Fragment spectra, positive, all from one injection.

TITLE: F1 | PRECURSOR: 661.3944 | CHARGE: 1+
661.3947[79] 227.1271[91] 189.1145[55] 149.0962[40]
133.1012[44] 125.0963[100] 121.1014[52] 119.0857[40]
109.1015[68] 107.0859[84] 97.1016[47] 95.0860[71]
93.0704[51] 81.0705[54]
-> Tentative formulas, best first: C37H57O10+ 0.76. If right, neutral C37H56O10, [M+H]+. Under C37H57O10+: peaks explained: 227.1271 C12H19O4+, 119.0857 C9H11+, 109.1015 C8H13+, 107.0859 C8H11+, 97.1016 C7H13+, 95.0860 C7H11+, 93.0704 C7H9+, 81.0705 C6H9+. Retention 5.1 min.

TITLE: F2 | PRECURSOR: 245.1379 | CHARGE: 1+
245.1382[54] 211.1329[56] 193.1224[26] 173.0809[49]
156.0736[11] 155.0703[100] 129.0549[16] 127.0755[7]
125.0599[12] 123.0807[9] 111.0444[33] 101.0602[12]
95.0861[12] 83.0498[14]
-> Tentative composition C12H21O5+. A better scan would help confirm this. Confidence 0.82. Retention 2.4 min.
Peak assignments: m/z 83.0498 C5H7O+ | m/z 95.0861 C7H11+ | m/z 101.0602 C5H9O2+ | m/z 111.0444 C6H7O2+ | m/z 125.0599 C7H9O2+ | m/z 127.0755 C7H11O2+ | m/z 129.0549 C6H9O3+ | m/z 155.0703 C8H11O3+ | m/z 173.0809 C8H13O4+ | m/z 245.1382 C12H21O5+ precursor

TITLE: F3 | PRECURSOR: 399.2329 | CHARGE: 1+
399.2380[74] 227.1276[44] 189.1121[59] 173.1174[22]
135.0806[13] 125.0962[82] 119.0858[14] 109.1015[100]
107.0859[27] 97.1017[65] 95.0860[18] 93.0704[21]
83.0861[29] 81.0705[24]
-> Small ions: 173.1174 C9H17O3+, 119.0858 C9H11+, 109.1015 C8H13+, 107.0859 C8H11+, 97.1017 C7H13+, 95.0860 C7H11+, 93.0704 C7H9+, 83.0861 C6H11+, 81.0705 C6H9+. Retention 5.1 min.

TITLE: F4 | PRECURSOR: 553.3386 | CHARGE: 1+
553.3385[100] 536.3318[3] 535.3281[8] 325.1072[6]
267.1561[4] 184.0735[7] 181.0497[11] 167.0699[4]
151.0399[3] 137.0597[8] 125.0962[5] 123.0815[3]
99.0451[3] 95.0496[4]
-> Neutral losses: H2O to 535.3281. Small ions: 95.0496 C6H7O+. Retention 3.2 min.

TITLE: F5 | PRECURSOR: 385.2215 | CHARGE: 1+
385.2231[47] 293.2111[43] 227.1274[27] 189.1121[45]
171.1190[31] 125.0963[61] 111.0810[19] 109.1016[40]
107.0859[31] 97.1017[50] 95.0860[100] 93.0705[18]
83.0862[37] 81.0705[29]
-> Tentative formulas, best first: C20H33O7+ 0.81. Under C20H33O7+: fragments: 293.2111 C18H29O3+, 227.1274 C12H19O4+, 189.1121 C9H17O4+, 111.0810 C7H11O+, 109.1016 C8H13+, 107.0859 C8H11+, 97.1017 C7H13+, 95.0860 C7H11+, 93.0705 C7H9+, 83.0862 C6H11+, 81.0705 C6H9+. Retention 5.0 min.

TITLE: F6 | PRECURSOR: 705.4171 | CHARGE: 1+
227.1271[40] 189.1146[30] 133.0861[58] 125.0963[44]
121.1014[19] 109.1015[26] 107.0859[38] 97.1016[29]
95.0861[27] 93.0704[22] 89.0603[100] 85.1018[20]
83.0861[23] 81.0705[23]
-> Small ions: 109.1015 C8H13+, 107.0859 C8H11+, 97.1016 C7H13+, 95.0861 C7H11+, 93.0704 C7H9+, 89.0603 C4H9O2+, 85.1018 C6H13+, 83.0861 C6H11+, 81.0705 C6H9+. Commonly read as 89.0603 (polyethylene glycol unit), though other structures fit. Retention 5.2 min.

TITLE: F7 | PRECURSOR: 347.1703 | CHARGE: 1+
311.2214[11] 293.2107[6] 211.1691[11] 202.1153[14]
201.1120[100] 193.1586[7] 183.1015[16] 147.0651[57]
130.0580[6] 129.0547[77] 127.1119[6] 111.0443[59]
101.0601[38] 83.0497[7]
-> C16H27O8+; most likely C16H26O8 as [M+H]+. No structure assigned. Confidence 0.89. Retention 3.4 min.
Structure candidates for C16H26O8 [M+H]+, most likely first: 6-[4-(5-carboxypentanoyloxy)butoxy]-6-oxohexanoic acid, O=C(O)CCCCC(=O)OCCCCOC(=O)CCCCC(=O)O, p=46% | 6-[3-(5-carboxypentanoyloxy)butoxy]-6-oxohexanoic acid, CC(CCOC(=O)CCCCC(=O)O)OC(=O)CCCCC(=O)O, p=15% | CC(COC(=O)CCCCC(=O)O)COC(=O)CCCCC(=O)O, p=5% | something else, p=34%
Peak assignments: m/z 83.0497 C5H7O+ | m/z 101.0601 C5H9O2+ | m/z 111.0443 C6H7O2+ | m/z 127.1119 C8H15O+ | m/z 129.0547 C6H9O3+ | m/z 147.0651 C6H11O4+ | m/z 183.1015 C10H15O3+ | m/z 193.1586 C13H21O+ | m/z 201.1120 C10H17O4+ | m/z 211.1691 C13H23O2+

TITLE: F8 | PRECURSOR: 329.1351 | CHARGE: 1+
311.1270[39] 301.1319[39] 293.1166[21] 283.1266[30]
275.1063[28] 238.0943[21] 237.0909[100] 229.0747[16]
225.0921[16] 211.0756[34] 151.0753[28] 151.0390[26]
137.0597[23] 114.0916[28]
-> Small ions: 114.0916 C6H12NO+. Retention 2.6 min.

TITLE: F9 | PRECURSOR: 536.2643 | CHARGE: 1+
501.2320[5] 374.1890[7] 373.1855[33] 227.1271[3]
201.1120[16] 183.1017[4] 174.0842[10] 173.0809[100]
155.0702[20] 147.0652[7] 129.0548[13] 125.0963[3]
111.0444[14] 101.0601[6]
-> Small ions: 155.0702 C8H11O3+, 129.0548 C6H9O3+, 111.0444 C6H7O2+, 101.0601 C5H9O2+. Retention 4.1 min.

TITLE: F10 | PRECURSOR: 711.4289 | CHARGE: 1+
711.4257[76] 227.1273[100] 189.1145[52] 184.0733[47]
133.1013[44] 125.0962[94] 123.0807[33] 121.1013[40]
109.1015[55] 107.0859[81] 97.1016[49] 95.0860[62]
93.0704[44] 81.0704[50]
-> Small ions: 109.1015 C8H13+, 107.0859 C8H11+, 97.1016 C7H13+, 95.0860 C7H11+, 93.0704 C7H9+, 81.0704 C6H9+. Tentative formulas, best first: C38H63O12+ 0.15. Retention 5.2 min.

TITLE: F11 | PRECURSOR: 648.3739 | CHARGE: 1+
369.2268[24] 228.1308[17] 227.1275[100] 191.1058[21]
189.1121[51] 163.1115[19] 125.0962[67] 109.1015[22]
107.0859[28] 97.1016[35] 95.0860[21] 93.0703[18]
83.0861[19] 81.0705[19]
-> Tentative formulas, best first: C35H54NO10+ 0.68. Under C35H54NO10+: main product ions: 369.2268 C20H33O6+, 227.1275 C12H19O4+, 189.1121 C9H17O4+, 163.1115 C11H15O+, 109.1015 C8H13+, 107.0859 C8H11+, 97.1016 C7H13+, 95.0860 C7H11+, 93.0703 C7H9+, 83.0861 C6H11+, 81.0705 C6H9+. Retention 4.9 min.

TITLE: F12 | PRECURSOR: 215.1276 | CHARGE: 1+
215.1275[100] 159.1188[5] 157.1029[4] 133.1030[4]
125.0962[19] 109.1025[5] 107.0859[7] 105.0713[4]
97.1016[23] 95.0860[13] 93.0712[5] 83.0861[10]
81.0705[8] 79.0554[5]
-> Ion formula C11H19O4+; adduct and structure open. A better scan would help confirm this. Confidence 0.98. Retention 4.8 min.
Structure candidates, most likely first: Ethylene azelate, O=C1CCCCCCCC(=O)OCCO1 as [M+H]+, p=46% | 9-(2-hydroxyethoxy)-9-oxononanoic acid, O=C(O)CCCCCCCC(=O)OCCO as [M+H-H2O]+ (in silico), p=5% | something else, p=49%
Peak assignments: m/z 81.0705 C6H9+ | m/z 83.0861 C6H11+ | m/z 95.0860 C7H11+ | m/z 97.1016 C7H13+ | m/z 107.0859 C8H11+ | m/z 215.1275 C11H19O4+ precursor

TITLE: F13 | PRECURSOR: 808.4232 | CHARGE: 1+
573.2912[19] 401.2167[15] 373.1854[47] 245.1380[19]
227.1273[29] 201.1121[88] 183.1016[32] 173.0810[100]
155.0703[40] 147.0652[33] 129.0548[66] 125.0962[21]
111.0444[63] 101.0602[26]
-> Small ions: 155.0703 C8H11O3+, 129.0548 C6H9O3+, 111.0444 C6H7O2+, 101.0602 C5H9O2+. Retention 5.0 min.

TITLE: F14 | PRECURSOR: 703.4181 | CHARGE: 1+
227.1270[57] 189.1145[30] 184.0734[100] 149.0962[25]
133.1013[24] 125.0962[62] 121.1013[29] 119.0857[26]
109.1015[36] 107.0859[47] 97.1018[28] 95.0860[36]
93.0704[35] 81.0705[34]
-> Small ions: 119.0857 C9H11+, 109.1015 C8H13+, 107.0859 C8H11+, 97.1018 C7H13+, 95.0860 C7H11+, 93.0704 C7H9+, 81.0705 C6H9+. Retention 4.9 min.

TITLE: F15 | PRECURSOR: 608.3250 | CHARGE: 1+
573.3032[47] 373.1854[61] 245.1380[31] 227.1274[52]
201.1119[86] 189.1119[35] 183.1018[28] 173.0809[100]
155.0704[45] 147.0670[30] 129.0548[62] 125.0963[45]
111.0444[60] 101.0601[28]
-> C28H50NO13+; most likely C28H46O13 as [M+NH4]+. No structure assigned. Class: Carboxylic acids and derivatives. A better scan would help confirm this. Confidence 0.84. Retention 4.4 min.
Structure candidates for C28H46O13 [M+NH4]+, most likely first: O=C(O)CCCCC(=O)OCCCCOC(=O)CCCCC(=O)OCCCCOC(=O)CCCCC(=O)OCCO (in silico), p=15% | something else, p=85%
Peak assignments: m/z 101.0601 C5H9O2+ | m/z 111.0444 C6H7O2+ | m/z 129.0548 C6H9O3+ | m/z 155.0704 C8H11O3+ | m/z 173.0809 C8H13O4+ | m/z 183.1018 C10H15O3+ | m/z 189.1119 C9H17O4+ | m/z 201.1119 C10H17O4+ | m/z 227.1274 C12H19O4+ | m/z 245.1380 C12H21O5+ | m/z 373.1854 C18H29O8+

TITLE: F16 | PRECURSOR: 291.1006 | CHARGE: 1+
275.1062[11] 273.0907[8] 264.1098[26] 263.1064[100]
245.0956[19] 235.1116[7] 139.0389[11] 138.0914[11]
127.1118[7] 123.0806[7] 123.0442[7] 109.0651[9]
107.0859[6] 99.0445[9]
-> Neutral losses: CO to 263.1064, CH2O2 to 245.0956. Tentative formulas, best first: C11H19N2O5S+ 0.55; C19H15O3+ 0.45. If right, neutral C11H18N2O5S, [M+H]+. Under C11H19N2O5S+: main product ions: 273.0907 C11H17N2O4S+, 263.1064 C10H19N2O4S+, 245.0956 C10H17N2O3S+, 235.1116 C9H19N2O3S+, 139.0389 C7H7O3+, 138.0914 C8H12NO+, 127.1118 C8H15O+, 123.0442 C7H7O2+, 109.0651 C7H9O+, 107.0859 C8H11+, 99.0445 C5H7O2+. Retention 2.8 min.

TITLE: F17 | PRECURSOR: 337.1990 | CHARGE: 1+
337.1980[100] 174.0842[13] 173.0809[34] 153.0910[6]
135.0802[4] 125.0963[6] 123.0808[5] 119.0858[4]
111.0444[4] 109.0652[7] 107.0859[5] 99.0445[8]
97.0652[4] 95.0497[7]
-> Small ions: 119.0858 C9H11+, 111.0444 C6H7O2+, 109.0652 C7H9O+, 107.0859 C8H11+, 99.0445 C5H7O2+, 97.0652 C6H9O+, 95.0497 C6H7O+. Retention 2.9 min.

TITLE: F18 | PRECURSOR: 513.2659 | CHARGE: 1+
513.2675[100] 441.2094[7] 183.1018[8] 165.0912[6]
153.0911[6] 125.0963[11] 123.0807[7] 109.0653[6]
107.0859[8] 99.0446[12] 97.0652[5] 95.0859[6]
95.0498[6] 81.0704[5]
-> Tentatively O=C(CCCCC(=O)OCCCCOC(=O)CCCCC(=O)OCCCCO)OCCCCO (C24H42O10, [M+Na]+). This ion alone may not settle the call. Confidence 0.52. Retention 4.1 min.
Peak assignments: m/z 81.0704 C6H9+ | m/z 95.0498 C6H7O+ | m/z 95.0859 C7H11+ | m/z 97.0652 C6H9O+ | m/z 99.0446 C5H7O2+ | m/z 107.0859 C8H11+ | m/z 109.0653 C7H9O+ | m/z 153.0911 C9H13O2+ | m/z 165.0912 C10H13O2+ | m/z 183.1018 C10H15O3+ | m/z 441.2094 C20H34NaO9+ | m/z 513.2675 C24H42NaO10+ precursor

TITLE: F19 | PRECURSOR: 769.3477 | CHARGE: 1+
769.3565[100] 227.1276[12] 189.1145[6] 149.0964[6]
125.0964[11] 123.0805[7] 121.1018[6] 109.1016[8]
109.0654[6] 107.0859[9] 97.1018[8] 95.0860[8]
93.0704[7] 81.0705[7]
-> Small ions: 109.1016 C8H13+, 109.0654 C7H9O+, 107.0859 C8H11+, 97.1018 C7H13+, 95.0860 C7H11+, 93.0704 C7H9+, 81.0705 C6H9+. Retention 5.0 min.

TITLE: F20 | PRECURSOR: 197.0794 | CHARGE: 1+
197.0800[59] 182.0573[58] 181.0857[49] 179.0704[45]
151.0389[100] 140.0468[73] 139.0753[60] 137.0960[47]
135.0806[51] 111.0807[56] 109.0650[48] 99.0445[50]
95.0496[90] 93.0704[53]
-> Neutral losses: C2H6O to 151.0389. Small ions: 137.0960 C9H13O+, 111.0807 C7H11O+, 109.0650 C7H9O+, 99.0445 C5H7O2+, 95.0496 C6H7O+, 93.0704 C7H9+. Retention 1.7 min.

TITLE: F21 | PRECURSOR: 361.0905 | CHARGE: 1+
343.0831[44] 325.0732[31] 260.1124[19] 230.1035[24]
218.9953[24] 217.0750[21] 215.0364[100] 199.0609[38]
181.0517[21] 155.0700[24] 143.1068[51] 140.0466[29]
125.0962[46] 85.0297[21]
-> Small ions: 143.1068 C8H15O2+. Retention 1.0 min.

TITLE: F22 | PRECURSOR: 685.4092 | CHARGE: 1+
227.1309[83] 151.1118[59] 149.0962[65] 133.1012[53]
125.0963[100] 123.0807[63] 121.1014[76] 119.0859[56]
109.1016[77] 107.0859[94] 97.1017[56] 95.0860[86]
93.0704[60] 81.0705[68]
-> Small ions: 151.1118 C10H15O+, 119.0859 C9H11+, 109.1016 C8H13+, 107.0859 C8H11+, 97.1017 C7H13+, 95.0860 C7H11+, 93.0704 C7H9+, 81.0705 C6H9+. Retention 5.1 min.

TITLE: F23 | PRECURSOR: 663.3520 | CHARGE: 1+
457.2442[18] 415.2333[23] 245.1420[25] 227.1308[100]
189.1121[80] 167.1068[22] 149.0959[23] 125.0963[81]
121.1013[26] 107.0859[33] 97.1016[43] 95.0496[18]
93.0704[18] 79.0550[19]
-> Small ions: 107.0859 C8H11+, 97.1016 C7H13+, 95.0496 C6H7O+, 93.0704 C7H9+, 79.0550 C6H7+. Retention 4.5 min.

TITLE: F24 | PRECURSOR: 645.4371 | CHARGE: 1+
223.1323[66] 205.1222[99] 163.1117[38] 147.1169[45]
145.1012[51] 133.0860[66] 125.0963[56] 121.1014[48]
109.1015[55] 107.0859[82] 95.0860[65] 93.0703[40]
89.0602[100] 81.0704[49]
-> Small ions: 163.1117 C11H15O+, 147.1169 C11H15+, 145.1012 C11H13+, 109.1015 C8H13+, 107.0859 C8H11+, 95.0860 C7H11+, 93.0703 C7H9+, 89.0602 C4H9O2+, 81.0704 C6H9+. Commonly read as 89.0602 (polyethylene glycol unit), though other structures fit. Tentative formulas, best first: C38H61O8+ 0.50. Retention 5.4 min.

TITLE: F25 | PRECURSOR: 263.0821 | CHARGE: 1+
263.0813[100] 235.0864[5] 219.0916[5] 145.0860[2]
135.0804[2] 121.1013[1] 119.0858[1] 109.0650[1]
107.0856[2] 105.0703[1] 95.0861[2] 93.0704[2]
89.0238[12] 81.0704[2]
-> Neutral losses: CO to 235.0864, CO2 to 219.0916. Small ions: 119.0858 C9H11+, 109.0650 C7H9O+, 107.0856 C8H11+, 105.0703 C8H9+, 95.0861 C7H11+, 93.0704 C7H9+, 81.0704 C6H9+. Retention 4.6 min.

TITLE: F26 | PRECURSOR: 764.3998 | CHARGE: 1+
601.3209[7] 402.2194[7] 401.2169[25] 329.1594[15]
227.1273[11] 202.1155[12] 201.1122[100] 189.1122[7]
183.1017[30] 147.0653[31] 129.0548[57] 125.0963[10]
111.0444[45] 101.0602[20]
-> Small ions: 129.0548 C6H9O3+, 111.0444 C6H7O2+, 101.0602 C5H9O2+. Retention 5.0 min.

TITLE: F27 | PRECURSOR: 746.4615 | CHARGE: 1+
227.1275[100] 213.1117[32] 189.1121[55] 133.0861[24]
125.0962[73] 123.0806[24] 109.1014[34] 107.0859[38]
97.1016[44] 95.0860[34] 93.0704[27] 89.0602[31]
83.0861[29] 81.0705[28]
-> Small ions: 109.1014 C8H13+, 107.0859 C8H11+, 97.1016 C7H13+, 95.0860 C7H11+, 93.0704 C7H9+, 89.0602 C4H9O2+, 83.0861 C6H11+, 81.0705 C6H9+. Commonly read as 89.0602 (polyethylene glycol unit), though other structures fit. Retention 5.1 min.

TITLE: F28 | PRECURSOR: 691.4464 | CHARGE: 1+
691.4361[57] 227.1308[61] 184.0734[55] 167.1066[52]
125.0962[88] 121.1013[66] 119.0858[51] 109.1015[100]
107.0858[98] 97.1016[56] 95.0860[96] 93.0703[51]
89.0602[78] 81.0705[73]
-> Small ions: 119.0858 C9H11+, 109.1015 C8H13+, 107.0858 C8H11+, 97.1016 C7H13+, 95.0860 C7H11+, 93.0703 C7H9+, 89.0602 C4H9O2+, 81.0705 C6H9+. Commonly read as 89.0602 (polyethylene glycol unit), though other structures fit. Retention 5.3 min.

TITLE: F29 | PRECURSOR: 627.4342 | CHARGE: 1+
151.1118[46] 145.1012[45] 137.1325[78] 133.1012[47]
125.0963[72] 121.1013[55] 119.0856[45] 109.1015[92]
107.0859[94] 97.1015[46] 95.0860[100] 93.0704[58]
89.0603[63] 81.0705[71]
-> Small ions: 151.1118 C10H15O+, 145.1012 C11H13+, 137.1325 C10H17+, 119.0856 C9H11+, 109.1015 C8H13+, 107.0859 C8H11+, 97.1015 C7H13+, 95.0860 C7H11+, 93.0704 C7H9+, 89.0603 C4H9O2+, 81.0705 C6H9+. Commonly read as 89.0603 (polyethylene glycol unit), though other structures fit. Retention 5.4 min.

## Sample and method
Source given for the study: environmental samples
Acquired on: Q-Exactive
Preparation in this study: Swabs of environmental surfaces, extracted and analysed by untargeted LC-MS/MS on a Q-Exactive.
Setting: human habitat
Material: environmental swab
Title: MS Human Habitat Group 2
